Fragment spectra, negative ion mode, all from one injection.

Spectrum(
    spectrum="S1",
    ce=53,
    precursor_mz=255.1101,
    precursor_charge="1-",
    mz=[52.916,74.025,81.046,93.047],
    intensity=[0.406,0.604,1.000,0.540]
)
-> Ion formula probably C10H15N4O4-. Class: Carboxylic acids and derivatives. Eluted at 998 s.
Peak formulas, by exact mass: 74.025 C2H4NO2-; 81.046 C4H5N2-; 93.047 C5H5N2-
Candidates for C10H16N4O4 [M-H]-, with the chance of each: Thr-His, CC(O)C(N)C(=O)NC(Cc1cnc[nH]1)C(=O)O: 12%; Histidylthreonine, CC(O)C(NC(=O)C(N)Cc1c[nH]cn1)C(=O)O: 7%; other: 81%

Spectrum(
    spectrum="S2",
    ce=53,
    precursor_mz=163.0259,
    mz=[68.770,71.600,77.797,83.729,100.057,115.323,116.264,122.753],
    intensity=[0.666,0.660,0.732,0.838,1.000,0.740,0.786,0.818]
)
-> Ion formula probably C6H3N4O2-. A better scan would help confirm this. Some main peaks are unassigned, so the spectrum may be mixed. Eluted at 995 s.

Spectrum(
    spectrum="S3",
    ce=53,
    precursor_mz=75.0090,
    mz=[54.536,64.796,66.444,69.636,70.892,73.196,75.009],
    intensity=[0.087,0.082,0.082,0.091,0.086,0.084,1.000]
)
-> Composition C2H3O3-; not identified further. A better scan would help confirm this. Eluted at 998 s.

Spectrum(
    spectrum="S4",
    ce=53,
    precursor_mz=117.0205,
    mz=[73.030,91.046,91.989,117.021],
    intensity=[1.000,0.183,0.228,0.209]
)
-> Ion formula probably C5HN4-. This ion alone may not settle the call. Eluted at 992 s.

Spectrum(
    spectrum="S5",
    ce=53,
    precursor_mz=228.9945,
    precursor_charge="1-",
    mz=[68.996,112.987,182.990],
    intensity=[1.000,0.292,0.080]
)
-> Ion formula probably C4H3F6O4-. Eluted at 988 s.
Peak formulas, by exact mass: 68.996 CF3-; 182.990 C3HF6O2-

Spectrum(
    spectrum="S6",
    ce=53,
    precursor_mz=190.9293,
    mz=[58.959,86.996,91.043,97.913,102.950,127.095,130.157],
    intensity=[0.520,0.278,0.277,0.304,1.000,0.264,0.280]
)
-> Reads as inorganic or metal-containing ion. A better scan would help confirm this. Eluted at 995 s.

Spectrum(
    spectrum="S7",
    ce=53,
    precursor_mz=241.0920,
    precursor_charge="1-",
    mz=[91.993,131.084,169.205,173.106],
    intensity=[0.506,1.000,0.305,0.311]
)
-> Ion formula probably C7H14N4NaO4-. This ion alone may not settle the call. Eluted at 985 s.

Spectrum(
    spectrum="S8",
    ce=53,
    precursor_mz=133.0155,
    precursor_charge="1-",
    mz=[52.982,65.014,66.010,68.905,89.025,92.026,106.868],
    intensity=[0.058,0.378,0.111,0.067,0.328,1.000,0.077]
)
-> Ion formula probably C5HN4O-. Some main peaks are unassigned, so the spectrum may be mixed. Eluted at 1001 s.

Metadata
Organism: Mus musculus
Instrument: Thermo Q Exactive Orbitrap
This injection: material: duodenum intestinal content; chromatography: HILIC; Merck SeQuant ZIC-HILIC (150 x 2.1 mm, 5 µm)
Data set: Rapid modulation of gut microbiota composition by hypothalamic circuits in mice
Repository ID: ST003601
